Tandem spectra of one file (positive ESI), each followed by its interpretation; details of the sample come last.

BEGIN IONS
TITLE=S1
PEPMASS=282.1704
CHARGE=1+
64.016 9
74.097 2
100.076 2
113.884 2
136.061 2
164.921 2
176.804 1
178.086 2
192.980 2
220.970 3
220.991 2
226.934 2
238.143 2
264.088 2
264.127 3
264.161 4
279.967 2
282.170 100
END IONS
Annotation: C15H24NO4+; most likely C15H23NO4 as [M+H]+. No structure assigned. Retention 0.8 min.

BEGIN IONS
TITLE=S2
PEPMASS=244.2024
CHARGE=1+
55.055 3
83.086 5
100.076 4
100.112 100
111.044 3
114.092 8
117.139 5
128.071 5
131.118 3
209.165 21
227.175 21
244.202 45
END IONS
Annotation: [M+H]+ of C12H25N3O2; best candidate, uncertain: N'-(6-aminohexyl)hexanediamide, NCCCCCCNC(=O)CCCCC(N)=O. (p = 0.52). Retention 0.9 min.
Structure candidates for C12H25N3O2 [M+H]+, most likely first: N'-(6-aminohexyl)hexanediamide, NCCCCCCNC(=O)CCCCC(N)=O: 52% | other: 48%
Assigned peaks: m/z 244.202 C12H26N3O2+ (precursor) | m/z 227.175 C12H23N2O2+ loss of NH3 | m/z 209.165 C12H21N2O+ loss of H2O + NH3 | m/z 128.071 C6H10NO2+ | m/z 117.139 C6H17N2+ | m/z 114.092 C6H12NO+ | m/z 100.112 C6H14N+ | m/z 83.086 C6H11+

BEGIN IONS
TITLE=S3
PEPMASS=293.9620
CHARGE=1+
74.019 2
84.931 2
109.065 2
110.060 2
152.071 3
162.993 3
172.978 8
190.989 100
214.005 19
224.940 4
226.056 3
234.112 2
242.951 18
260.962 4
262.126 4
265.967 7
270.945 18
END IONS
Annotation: Likely inorganic or metal-containing ion. (p = 0.80). Retention 0.9 min.

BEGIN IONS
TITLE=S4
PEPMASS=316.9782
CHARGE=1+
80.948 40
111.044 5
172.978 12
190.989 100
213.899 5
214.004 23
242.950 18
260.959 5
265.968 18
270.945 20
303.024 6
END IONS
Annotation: Likely inorganic or metal-containing ion. (p = 0.80). Retention 0.9 min.

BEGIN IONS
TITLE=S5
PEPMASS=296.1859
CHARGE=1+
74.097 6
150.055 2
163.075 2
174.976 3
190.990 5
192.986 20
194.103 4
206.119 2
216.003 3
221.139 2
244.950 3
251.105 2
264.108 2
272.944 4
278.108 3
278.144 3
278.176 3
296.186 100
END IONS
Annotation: Neutral losses: H2O to 278.176. No confident formula. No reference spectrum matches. Retention 0.9 min.

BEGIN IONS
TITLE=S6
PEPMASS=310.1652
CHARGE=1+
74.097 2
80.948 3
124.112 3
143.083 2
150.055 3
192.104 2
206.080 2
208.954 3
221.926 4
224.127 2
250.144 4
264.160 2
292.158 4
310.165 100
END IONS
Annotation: Best ion formula, uncertain: C16H24NO5+. A better scan would help confirm this. Retention 0.9 min.

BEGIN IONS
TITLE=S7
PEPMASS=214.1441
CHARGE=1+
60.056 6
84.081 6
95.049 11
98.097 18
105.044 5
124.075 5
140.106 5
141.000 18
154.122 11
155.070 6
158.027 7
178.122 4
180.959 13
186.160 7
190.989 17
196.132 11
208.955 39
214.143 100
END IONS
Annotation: Neutral losses: C3H9N to 155.070. Low-mass fragments fit 98.097 C6H12N+, 95.049 C6H7O+, 84.081 C5H10N+. Possible markers: 84.081 (lysine or pipecolate immonium). No confident formula. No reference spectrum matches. Retention 0.9 min.

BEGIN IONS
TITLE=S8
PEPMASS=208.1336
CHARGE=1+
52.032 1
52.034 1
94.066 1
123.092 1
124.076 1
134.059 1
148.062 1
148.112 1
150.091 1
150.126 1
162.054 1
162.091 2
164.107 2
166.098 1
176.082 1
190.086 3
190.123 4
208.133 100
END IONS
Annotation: Composition C12H18NO2+; not identified further. Retention 0.9 min.

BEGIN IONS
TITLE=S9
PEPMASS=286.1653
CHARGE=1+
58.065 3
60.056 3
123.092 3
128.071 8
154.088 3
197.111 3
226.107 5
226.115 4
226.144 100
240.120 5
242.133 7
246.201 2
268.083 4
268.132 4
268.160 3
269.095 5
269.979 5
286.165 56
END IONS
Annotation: Best ion formula, uncertain: C14H24NO5+. A better scan would help confirm this. (p = 0.79). Retention 0.9 min.
Assigned peaks: m/z 286.165 C14H24NO5+ (precursor) | m/z 226.144 C12H20NO3+ loss of C2H4O2 | m/z 226.107 C11H16NO4+ loss of C3H8O | m/z 128.071 C6H10NO2+

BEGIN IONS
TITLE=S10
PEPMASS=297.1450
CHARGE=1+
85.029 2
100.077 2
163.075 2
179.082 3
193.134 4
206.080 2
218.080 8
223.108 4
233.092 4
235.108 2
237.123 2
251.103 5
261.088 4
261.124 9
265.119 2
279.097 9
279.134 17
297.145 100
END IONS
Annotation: Best ion formula, uncertain: C14H21N2O5+. Retention 0.9 min.

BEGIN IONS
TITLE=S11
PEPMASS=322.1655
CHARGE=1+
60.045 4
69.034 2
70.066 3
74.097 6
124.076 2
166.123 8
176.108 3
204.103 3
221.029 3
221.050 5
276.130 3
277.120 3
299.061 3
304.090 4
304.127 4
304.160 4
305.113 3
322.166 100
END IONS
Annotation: Best ion formula, uncertain: C17H24NO5+. A better scan would help confirm this. (p = 0.72). Retention 0.9 min.
Assigned peaks: m/z 322.166 C17H24NO5+ (precursor) | m/z 204.103 C12H14NO2+ | m/z 176.108 C11H14NO+ | m/z 166.123 C10H16NO+ | m/z 124.076 C7H10NO+ | m/z 74.097 C4H12N+ | m/z 70.066 C4H8N+ | m/z 69.034 C4H5O+ | m/z 60.045 C2H6NO+

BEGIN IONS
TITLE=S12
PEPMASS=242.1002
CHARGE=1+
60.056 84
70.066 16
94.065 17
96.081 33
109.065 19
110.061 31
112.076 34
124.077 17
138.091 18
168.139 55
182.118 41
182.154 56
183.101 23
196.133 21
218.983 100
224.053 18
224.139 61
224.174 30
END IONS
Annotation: Composition C9H17NNaO5+; not identified further. This ion alone may not settle the call. Retention 0.9 min.

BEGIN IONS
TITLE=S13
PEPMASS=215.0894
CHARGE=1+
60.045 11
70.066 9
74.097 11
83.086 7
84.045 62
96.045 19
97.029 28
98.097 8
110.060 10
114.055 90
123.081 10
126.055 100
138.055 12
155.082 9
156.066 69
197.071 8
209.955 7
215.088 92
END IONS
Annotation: Low-mass fragments fit 156.066 C7H10NO3+, 155.082 C7H11N2O2+, 138.055 C7H8NO2+, 110.060 C6H8NO+, 96.045 C5H6NO+, 84.045 C4H6NO+, 83.086 C6H11+, 70.066 C4H8N+. Possible markers: 84.045 (glutamate or glutamine fragment). No confident formula. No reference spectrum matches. Retention 1.0 min.

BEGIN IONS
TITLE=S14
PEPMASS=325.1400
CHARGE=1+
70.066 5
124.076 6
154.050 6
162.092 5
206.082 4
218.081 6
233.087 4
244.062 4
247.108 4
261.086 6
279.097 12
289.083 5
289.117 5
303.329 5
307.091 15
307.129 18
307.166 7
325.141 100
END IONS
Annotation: Composition C15H21N2O6+; not identified further. A better scan would help confirm this. Retention 1.0 min.

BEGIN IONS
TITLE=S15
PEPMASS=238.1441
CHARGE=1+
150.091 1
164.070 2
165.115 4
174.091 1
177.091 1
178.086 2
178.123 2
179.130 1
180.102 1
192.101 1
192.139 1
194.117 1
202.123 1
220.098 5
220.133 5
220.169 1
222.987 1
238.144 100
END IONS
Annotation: C13H20NO3+; most likely C13H19NO3 as [M+H]+. No structure assigned. (p = 0.82). Retention 1.0 min.
Assigned peaks: m/z 238.144 C13H20NO3+ (precursor) | m/z 220.133 C13H18NO2+ loss of H2O | m/z 202.123 C13H16NO+ loss of 2 H2O | m/z 192.139 C12H18NO+ loss of CH2O2 | m/z 180.102 C10H14NO2+ loss of C3H6O | m/z 178.123 C11H16NO+ loss of C2H4O2 | m/z 178.086 C10H12NO2+ loss of C3H8O | m/z 177.091 C11H13O2+ loss of C2H7NO | m/z 165.115 C10H15NO+• | m/z 164.070 C9H10NO2+ loss of C4H10O | m/z 150.091 C9H12NO+ loss of C4H8O2

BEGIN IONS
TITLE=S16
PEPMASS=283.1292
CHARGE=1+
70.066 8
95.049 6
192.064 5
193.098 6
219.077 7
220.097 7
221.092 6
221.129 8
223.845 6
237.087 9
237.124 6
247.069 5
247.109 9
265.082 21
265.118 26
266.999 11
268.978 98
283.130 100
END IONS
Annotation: Best ion formula, uncertain: C13H19N2O5+. This ion alone may not settle the call. Retention 1.0 min.

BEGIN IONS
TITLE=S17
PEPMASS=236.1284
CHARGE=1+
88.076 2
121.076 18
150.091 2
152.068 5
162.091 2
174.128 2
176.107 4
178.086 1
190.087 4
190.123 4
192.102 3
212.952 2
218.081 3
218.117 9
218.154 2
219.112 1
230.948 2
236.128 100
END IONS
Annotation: Best ion formula, uncertain: C13H18NO3+. Retention 1.0 min.

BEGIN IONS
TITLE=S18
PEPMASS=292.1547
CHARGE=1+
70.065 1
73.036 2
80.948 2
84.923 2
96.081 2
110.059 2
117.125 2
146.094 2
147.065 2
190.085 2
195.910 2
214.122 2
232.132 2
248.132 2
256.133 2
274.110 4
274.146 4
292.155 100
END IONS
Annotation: Best ion formula, uncertain: C16H22NO4+. Retention 1.0 min.

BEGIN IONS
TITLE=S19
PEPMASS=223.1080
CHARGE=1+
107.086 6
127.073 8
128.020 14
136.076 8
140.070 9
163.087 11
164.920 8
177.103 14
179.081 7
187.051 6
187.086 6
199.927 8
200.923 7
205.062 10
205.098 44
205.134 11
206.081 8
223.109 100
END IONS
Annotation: C11H15N2O3+; most likely C11H14N2O3 as [M+H]+. No structure assigned. (p = 0.80). Retention 1.0 min.
Assigned peaks: m/z 223.109 C11H15N2O3+ (precursor) | m/z 205.098 C11H13N2O2+ loss of H2O | m/z 187.086 C11H11N2O+ loss of 2 H2O | m/z 179.081 C9H11N2O2+ loss of C2H4O | m/z 177.103 C10H13N2O+ loss of CH2O2 | m/z 163.087 C9H11N2O+ loss of C2H4O2 | m/z 140.070 C7H10NO2+ loss of C4H5NO | m/z 136.076 C8H10NO+ loss of C3H5NO2 | m/z 107.086 C8H11+

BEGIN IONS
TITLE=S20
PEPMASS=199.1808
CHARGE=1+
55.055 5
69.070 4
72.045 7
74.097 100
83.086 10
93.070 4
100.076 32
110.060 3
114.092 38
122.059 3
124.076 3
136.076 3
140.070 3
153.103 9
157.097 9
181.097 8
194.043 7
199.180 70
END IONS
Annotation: C11H23N2O+; most likely C11H22N2O as [M+H]+. No structure assigned. Likely class: Organic carbonic acids and derivatives. (p = 0.90). Retention 1.0 min.
Structure candidates for C11H22N2O [M+H]+, most likely first: 3-cyclohexyl-1,1-diethylurea, CCN(CC)C(=O)NC1CCCCC1: 20% | other: 80%
Assigned peaks: m/z 199.180 C11H23N2O+ (precursor) | m/z 114.092 C6H12NO+ loss of C5H11N | m/z 100.076 C5H10NO+ loss of C6H13N | m/z 83.086 C6H11+ | m/z 74.097 C4H12N+ | m/z 72.045 C3H6NO+ | m/z 69.070 C5H9+ | m/z 55.055 C4H7+

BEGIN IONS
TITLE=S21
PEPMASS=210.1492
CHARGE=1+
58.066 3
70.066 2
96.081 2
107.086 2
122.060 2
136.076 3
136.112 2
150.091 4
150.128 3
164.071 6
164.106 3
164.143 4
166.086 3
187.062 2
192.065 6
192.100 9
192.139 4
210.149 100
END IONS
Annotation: C12H20NO2+; most likely C12H19NO2 as [M+H]+. No structure assigned. (p = 0.81). Retention 1.0 min.
Assigned peaks: m/z 210.149 C12H20NO2+ (precursor) | m/z 192.139 C12H18NO+ loss of H2O | m/z 166.086 C9H12NO2+ loss of C3H8 | m/z 164.143 C11H18N+ loss of CH2O2 | m/z 150.128 C10H16N+ loss of C2H4O2 | m/z 150.091 C9H12NO+ loss of C3H8O | m/z 136.112 C9H14N+ loss of C3H6O2 | m/z 136.076 C8H10NO+ loss of C4H10O | m/z 122.060 C7H8NO+ loss of C5H12O | m/z 107.086 C8H11+ | m/z 96.081 C6H10N+ | m/z 70.066 C4H8N+ | m/z 58.066 C3H8N+

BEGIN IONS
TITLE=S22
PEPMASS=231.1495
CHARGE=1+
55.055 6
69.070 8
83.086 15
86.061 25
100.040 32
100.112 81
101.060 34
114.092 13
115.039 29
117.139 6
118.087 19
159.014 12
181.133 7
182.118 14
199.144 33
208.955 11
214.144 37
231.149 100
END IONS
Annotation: Best ion formula, uncertain: C14H19N2O+. Retention 1.0 min.

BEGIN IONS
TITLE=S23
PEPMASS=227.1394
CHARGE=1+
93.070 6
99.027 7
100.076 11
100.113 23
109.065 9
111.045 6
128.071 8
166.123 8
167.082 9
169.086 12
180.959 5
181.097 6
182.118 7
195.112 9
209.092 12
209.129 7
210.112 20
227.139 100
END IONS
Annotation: C11H19N2O3+; most likely C11H18N2O3 as [M+H]+. No structure assigned. (p = 0.85). Retention 1.0 min.
Structure candidates for C11H18N2O3 [M+H]+, most likely first: Amobarbital, CCC1(CCC(C)C)C(=O)N=C(O)NC1=O: 16% | 4-(4-aminopentanoylamino)cyclopent-2-ene-1-carboxylic acid, CC(N)CCC(=O)NC1C=CC(C(=O)O)C1: 3% | other: 81%
Assigned peaks: m/z 227.139 C11H19N2O3+ (precursor) | m/z 209.129 C11H17N2O2+ loss of H2O | m/z 182.118 C10H16NO2+ loss of CH3NO | m/z 181.097 C9H13N2O2+ loss of C2H6O | m/z 169.086 C9H13O3+ loss of C2H6N2 | m/z 167.082 C8H11N2O2+ loss of C3H8O | m/z 166.123 C10H16NO+ loss of CH3NO2 | m/z 128.071 C6H10NO2+ loss of C5H9NO | m/z 111.045 C6H7O2+ | m/z 109.065 C7H9O+ | m/z 100.113 C6H14N+ | m/z 100.076 C5H10NO+ | m/z 93.070 C7H9+

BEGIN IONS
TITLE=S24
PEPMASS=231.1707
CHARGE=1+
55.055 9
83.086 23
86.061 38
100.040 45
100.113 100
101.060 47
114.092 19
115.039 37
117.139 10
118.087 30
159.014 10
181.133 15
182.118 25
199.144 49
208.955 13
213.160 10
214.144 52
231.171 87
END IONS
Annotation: [M+H]+ of C11H22N2O3; best candidate, uncertain: methyl 4-(6-aminohexylamino)-4-oxobutanoate, COC(=O)CCC(=O)NCCCCCCN. Likely class: Fatty Acyls. (p = 0.55). Retention 1.0 min.
Structure candidates for C11H22N2O3 [M+H]+, most likely first: methyl 4-(6-aminohexylamino)-4-oxobutanoate, COC(=O)CCC(=O)NCCCCCCN: 55% | 5-(6-aminohexylamino)-5-oxopentanoic acid, NCCCCCCNC(=O)CCCC(=O)O: 6% | other: 39%
Assigned peaks: m/z 231.171 C11H23N2O3+ (precursor) | m/z 214.144 C11H20NO3+ loss of NH3 | m/z 213.160 C11H21N2O2+ loss of H2O | m/z 199.144 C10H19N2O2+ loss of CH4O | m/z 182.118 C10H16NO2+ loss of CH7NO | m/z 181.133 C10H17N2O+ loss of CH6O2 | m/z 118.087 C5H12NO2+ | m/z 117.139 C6H17N2+ | m/z 115.039 C5H7O3+ | m/z 114.092 C6H12NO+ | m/z 101.060 C5H9O2+ | m/z 100.113 C6H14N+ | m/z 100.040 C4H6NO2+ | m/z 86.061 C4H8NO+ | m/z 83.086 C6H11+ | m/z 55.055 C4H7+

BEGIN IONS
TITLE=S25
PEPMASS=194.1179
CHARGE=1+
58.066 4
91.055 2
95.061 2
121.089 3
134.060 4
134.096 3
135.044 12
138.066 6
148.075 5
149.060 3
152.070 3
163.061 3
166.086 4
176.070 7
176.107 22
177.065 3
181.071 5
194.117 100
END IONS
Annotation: Composition C11H16NO2+; not identified further. A better scan would help confirm this. (p = 0.97). Retention 1.0 min.
Assigned peaks: m/z 194.117 C11H16NO2+ (precursor) | m/z 176.107 C11H14NO+ loss of H2O | m/z 149.060 C9H9O2+ loss of C2H7N | m/z 148.075 C9H10NO+ loss of C2H6O | m/z 135.044 C8H7O2+ loss of C3H9N | m/z 134.096 C9H12N+ loss of C2H4O2 | m/z 134.060 C8H8NO+ loss of C3H8O | m/z 121.089 C8H11N+• | m/z 91.055 C7H7+ | m/z 58.066 C3H8N+

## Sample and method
Source given for the study: environmental samples
Instrument: Q Exactive HF
Preparation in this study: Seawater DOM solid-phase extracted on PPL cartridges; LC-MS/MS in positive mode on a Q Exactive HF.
Material: seawater dissolved organic matter
Method: LC-MS/MS positive mode, Q Exactive HF
Extract: PPL solid-phase extraction
Setting: incubation experiment E2
Title: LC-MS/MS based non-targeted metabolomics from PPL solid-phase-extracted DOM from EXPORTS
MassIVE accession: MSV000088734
